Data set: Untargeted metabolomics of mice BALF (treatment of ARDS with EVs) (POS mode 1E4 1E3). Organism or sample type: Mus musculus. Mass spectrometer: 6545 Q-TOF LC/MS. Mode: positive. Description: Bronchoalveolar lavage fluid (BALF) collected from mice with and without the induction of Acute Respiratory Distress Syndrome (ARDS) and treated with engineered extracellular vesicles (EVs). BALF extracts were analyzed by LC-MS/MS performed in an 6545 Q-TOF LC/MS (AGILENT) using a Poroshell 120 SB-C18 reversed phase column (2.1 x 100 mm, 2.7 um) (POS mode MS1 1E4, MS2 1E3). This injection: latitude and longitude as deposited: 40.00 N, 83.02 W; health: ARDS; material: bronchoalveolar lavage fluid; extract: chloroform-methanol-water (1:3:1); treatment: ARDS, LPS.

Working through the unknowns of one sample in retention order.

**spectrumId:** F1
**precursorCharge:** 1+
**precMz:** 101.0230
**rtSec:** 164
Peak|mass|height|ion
1|55.0174|999|C3H3O+ loss of CH2O2
2|68.9815|678|
3|73.0285|665|C3H5O2+ loss of CO
4|101.0215|187|
5|55.0027|159|
6|55.0422|32|
7|55.0513|23|
//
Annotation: Ion formula C4H5O3+; adduct and structure open.
Chance of each structure: Succinic acid, O=C(O)CCC(=O)O as [M+H-H2O]+: 30%; Succinic anhydride, O=C1CCC(=O)O1 as [M+H]+: 6%; not listed: 64%

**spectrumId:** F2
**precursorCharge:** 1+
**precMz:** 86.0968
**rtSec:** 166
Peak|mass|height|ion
1|69.0698|999|C5H9+ loss of NH3
2|86.0964|781|precursor
3|57.0574|461|
4|56.0483|176|
5|58.0646|112|C3H8N+ loss of C2H4
6|67.0529|73|
7|68.9827|49|
8|57.0047|27|
9|69.1020|20|
//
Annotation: C5H12N+; most likely C5H11N as [M+H]+. No structure assigned.

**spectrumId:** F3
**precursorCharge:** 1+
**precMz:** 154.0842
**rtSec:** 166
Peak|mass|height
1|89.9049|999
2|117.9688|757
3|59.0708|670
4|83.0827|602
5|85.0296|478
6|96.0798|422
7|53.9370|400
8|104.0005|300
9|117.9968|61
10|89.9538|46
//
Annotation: Ion formula C6H13NNaO2+; adduct and structure open. This ion alone may not settle the call. Much of the strong signal is not assigned to this ion.

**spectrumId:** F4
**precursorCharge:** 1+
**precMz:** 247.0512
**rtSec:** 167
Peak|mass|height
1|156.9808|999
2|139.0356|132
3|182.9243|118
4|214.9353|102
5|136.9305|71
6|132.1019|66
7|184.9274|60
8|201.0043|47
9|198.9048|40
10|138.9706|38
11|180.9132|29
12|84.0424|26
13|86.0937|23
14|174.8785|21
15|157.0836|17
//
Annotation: Likely inorganic or metal-containing ion.

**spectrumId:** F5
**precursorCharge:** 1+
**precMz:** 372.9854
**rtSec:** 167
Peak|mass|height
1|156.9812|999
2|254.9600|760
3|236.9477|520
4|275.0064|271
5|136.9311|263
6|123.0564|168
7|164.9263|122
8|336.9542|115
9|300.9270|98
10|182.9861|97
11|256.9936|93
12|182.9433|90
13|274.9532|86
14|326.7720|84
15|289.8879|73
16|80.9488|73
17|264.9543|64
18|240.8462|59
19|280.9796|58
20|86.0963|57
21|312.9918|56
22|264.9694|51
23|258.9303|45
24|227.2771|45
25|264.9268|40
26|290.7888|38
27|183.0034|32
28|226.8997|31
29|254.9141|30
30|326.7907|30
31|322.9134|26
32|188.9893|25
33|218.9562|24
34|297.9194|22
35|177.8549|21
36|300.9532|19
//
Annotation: Likely inorganic or metal-containing ion.

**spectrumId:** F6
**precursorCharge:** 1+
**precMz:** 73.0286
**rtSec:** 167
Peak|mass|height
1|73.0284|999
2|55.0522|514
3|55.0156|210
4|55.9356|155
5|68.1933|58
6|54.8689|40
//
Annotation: Ion formula C3H5O2+; adduct and structure open. May be an in-source fragment.

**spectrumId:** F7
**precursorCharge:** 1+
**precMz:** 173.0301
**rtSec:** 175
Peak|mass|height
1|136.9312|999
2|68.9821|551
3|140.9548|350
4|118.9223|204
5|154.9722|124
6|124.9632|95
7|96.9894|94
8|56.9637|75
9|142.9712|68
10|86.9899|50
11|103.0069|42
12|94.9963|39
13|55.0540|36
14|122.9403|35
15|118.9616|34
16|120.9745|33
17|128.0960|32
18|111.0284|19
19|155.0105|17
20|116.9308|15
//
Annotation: Likely inorganic or metal-containing ion.

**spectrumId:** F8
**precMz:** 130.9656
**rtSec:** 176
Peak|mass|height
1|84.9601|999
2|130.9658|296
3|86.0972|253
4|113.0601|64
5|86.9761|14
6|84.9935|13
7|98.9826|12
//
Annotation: Losses from the precursor: CH2O2 to 84.9601. Formula: undetermined. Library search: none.
